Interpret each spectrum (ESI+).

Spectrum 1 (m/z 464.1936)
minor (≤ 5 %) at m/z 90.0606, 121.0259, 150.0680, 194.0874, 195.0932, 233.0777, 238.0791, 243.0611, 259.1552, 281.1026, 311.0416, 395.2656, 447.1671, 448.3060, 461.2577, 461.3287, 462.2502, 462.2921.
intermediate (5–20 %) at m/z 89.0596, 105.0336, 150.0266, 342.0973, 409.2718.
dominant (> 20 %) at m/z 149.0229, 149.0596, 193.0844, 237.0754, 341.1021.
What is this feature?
Best ion formula, uncertain: C23H30NO9+. A better scan would help confirm this. Retention time: 4.4 min.
Peak assignments: 237.0754: C12H13O5+; 149.0596: C9H9O2+; 149.0229: C8H5O3+; 105.0336: C7H5O+; 89.0596: C4H9O2+

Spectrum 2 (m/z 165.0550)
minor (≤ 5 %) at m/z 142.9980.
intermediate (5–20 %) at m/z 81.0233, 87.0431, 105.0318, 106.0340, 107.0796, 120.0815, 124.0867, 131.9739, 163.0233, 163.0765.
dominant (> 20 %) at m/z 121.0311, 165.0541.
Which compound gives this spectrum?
No annotation. Retention time: 4.5 min.

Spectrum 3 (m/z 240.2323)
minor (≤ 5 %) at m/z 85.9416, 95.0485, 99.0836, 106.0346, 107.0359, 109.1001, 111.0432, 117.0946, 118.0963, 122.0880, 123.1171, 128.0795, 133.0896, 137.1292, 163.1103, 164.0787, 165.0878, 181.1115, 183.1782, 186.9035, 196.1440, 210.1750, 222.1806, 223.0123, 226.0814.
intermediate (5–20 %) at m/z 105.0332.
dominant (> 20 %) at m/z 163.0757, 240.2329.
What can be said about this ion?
Best ion formula, uncertain: C15H30NO+. Possibly formed in the source. Retention time: 4.5 min.

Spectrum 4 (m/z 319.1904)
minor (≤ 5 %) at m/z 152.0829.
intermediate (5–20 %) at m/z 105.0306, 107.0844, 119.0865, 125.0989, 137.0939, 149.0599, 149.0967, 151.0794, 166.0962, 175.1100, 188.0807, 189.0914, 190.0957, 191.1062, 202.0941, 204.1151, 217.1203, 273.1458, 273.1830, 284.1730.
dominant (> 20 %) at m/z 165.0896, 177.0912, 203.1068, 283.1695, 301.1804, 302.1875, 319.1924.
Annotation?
Precursor loses H2O to 301.1804, 2 H2O to 283.1695. Retention time: 4.5 min.

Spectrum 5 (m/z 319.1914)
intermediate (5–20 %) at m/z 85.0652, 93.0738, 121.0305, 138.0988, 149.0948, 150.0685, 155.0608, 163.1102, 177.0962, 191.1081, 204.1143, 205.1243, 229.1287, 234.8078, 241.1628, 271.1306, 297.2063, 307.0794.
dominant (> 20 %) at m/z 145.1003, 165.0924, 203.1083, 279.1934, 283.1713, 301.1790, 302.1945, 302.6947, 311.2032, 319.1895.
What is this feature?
The ion is C19H27O4+. A better scan would help confirm this. Retention time: 4.5 min.

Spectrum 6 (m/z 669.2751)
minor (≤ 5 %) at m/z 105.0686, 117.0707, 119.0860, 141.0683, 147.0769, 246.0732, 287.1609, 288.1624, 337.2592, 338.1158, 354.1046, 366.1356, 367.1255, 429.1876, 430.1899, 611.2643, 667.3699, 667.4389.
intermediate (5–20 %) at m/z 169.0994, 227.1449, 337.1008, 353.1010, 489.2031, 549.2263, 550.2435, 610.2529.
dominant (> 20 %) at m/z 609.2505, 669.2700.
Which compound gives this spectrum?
Best ion formula, uncertain: C30H46NaO15+. Retention time: 4.6 min.
Peak assignments: 669.2700: C30H46NaO15+ (precursor); 609.2505: C28H42NaO13+ loss of C2H4O2; 429.1876: C22H30NaO7+; 353.1010: C20H17O6+; 338.1158: C20H18O5+•; 337.2592: C17H37O6+; 287.1609: C16H24NaO3+; 246.0732: C10H14O7+•; 119.0860: C9H11+; 117.0707: C9H9+

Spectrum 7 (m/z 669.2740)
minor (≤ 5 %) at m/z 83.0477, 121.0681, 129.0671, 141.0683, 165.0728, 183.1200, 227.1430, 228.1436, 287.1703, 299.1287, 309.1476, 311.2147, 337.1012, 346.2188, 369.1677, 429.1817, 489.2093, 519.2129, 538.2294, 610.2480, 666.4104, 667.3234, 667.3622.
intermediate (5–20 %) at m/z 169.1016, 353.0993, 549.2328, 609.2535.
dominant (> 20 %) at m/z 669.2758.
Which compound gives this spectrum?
Best ion formula, uncertain: C30H46NaO15+. Retention time: 4.6 min.
Peak assignments: 669.2758: C30H46NaO15+ (precursor); 549.2328: C28H37O11+; 489.2093: C24H34NaO9+; 369.1677: C20H26NaO5+; 309.1476: C20H21O3+; 299.1287: C18H19O4+; 227.1430: C16H19O+; 169.1016: C13H13+; 83.0477: C3H8NaO+

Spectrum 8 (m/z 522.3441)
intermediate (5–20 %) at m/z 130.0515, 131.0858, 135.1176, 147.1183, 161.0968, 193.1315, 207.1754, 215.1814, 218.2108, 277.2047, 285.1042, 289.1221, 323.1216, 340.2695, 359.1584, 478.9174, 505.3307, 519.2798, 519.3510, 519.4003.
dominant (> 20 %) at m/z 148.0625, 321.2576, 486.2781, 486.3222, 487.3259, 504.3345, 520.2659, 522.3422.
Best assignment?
Best ion formula, uncertain: C29H48NO7+. Retention time: 4.6 min.

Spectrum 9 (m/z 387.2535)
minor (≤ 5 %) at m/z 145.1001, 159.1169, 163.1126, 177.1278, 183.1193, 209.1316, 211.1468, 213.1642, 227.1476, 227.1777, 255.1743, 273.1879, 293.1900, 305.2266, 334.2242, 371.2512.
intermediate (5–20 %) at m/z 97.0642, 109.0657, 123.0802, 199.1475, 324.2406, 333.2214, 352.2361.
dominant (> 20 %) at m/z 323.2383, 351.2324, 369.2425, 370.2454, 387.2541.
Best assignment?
[M+H]+ of C24H34O4; a weak lead is 3,12-Dioxochol-4-en-24-oic Acid, CC(CCC(=O)O)C1CCC2C3CCC4=CC(=O)CCC4(C)C3CC(=O)C12C or something close to it. Retention time: 4.6 min.
Peak assignments: 387.2541: C24H35O4+ (precursor); 369.2425: C24H33O3+ loss of H2O; 351.2324: C24H31O2+ loss of 2 H2O; 333.2214: C24H29O+ loss of 3 H2O; 199.1475: C15H19+; 123.0802: C8H11O+; 109.0657: C7H9O+; 97.0642: C6H9O+
Candidates for C24H34O4 [M+H]+, with the chance of each: 3,12-Dioxochol-4-en-24-oic Acid, CC(CCC(=O)O)C1CCC2C3CCC4=CC(=O)CCC4(C)C3CC(=O)C12C: 0.40; CC12CCC(=O)C=C1CCC1C2CCC2(C)C1C1CCC1C2(O)CCC(=O)O: 0.03; something else: 0.57

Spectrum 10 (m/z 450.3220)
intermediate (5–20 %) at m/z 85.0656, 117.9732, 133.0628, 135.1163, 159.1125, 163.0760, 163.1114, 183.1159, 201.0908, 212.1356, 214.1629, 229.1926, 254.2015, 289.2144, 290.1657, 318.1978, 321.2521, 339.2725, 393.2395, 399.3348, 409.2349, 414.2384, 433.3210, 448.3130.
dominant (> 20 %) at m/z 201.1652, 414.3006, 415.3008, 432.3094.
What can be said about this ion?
Likely formula C26H43NO5 ([M+H]+, ion C26H44NO5+). Retention time: 4.6 min.

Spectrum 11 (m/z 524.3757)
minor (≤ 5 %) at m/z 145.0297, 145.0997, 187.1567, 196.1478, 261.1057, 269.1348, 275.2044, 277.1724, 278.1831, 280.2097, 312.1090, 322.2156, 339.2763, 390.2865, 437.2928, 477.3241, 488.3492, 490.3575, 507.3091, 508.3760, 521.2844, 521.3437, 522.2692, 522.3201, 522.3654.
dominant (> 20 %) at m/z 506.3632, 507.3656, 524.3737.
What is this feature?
Best ion formula, uncertain: C33H50NO4+. A better scan would help confirm this. Retention time: 4.6 min.
Peak assignments: 524.3737: C33H50NO4+ (precursor); 506.3632: C33H48NO3+ loss of H2O

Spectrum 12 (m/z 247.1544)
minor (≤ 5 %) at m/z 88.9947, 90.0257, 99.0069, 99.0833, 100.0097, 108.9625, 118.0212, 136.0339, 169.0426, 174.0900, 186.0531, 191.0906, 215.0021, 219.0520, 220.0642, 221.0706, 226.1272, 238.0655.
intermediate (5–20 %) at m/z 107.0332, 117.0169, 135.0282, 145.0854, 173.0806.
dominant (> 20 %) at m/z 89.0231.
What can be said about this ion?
[M+H]+ of C12H22O5, probably dibutyl (s)-malate, CCCCOC(=O)CC(O)C(=O)OCCCC. Retention time: 4.7 min.
Peak assignments: 173.0806: C8H13O4+ loss of C4H10O; 145.0854: C7H13O3+; 135.0282: C4H7O5+; 107.0332: C3H7O4+; 89.0231: C3H5O3+
Candidates for C12H22O5 [M+H]+, with the chance of each: dibutyl (s)-malate, CCCCOC(=O)CC(O)C(=O)OCCCC: 0.75; something else: 0.25

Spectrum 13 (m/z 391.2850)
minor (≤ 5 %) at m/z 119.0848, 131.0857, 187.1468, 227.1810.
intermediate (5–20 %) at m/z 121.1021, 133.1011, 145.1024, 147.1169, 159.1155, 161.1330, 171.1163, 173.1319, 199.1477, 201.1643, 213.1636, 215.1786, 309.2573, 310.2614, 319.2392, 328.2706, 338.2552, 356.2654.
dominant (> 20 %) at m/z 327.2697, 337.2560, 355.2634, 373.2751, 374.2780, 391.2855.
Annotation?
Tentatively 12-Ketolithocholic acid, CC(CCC(=O)O)C1CCC2C3CCC4CC(O)CCC4(C)C3CC(=O)C12C (C24H38O4, [M+H]+). Retention time: 4.7 min.

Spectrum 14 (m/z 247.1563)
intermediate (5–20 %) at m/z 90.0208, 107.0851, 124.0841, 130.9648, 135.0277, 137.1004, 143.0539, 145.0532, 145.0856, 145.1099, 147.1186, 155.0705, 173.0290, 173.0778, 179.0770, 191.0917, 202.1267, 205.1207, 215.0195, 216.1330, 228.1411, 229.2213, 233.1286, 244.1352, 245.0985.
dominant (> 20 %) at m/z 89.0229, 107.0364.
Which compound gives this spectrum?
Unassigned. Retention time: 4.7 min.

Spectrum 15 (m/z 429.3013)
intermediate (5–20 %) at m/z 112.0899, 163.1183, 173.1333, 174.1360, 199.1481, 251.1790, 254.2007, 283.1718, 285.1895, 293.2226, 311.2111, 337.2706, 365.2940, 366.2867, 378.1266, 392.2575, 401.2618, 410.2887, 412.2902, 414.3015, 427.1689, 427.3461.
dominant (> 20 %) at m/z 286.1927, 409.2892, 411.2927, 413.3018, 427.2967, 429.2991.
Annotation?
Best ion formula, uncertain: C27H41O4+. A better scan would help confirm this. Some main peaks are unassigned, so the spectrum may be mixed. Retention time: 4.8 min.

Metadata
Source: Homo sapiens
Instrument: maXis
Material: feces
Study: Danone fermentation study
Keywords: fecal, fermentation, fermented foods
